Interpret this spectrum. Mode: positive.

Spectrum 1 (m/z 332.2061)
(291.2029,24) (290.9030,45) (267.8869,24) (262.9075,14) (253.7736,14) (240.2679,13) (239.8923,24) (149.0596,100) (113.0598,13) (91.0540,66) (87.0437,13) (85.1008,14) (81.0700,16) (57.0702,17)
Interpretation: Ion formula probably C16H30NO6+. This spectrum alone may not be enough to confirm it. RT = 10.3 min

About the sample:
Source given for the study: built environment
Mass spectrometer: Q Exactive
Material: metal surface swab
Extract: 50% ethanol
Surface location: stair_handrail
Setting: research building
Method: C18 positive ESI Q Exactive Plus
Data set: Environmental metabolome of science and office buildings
Keywords: built environment
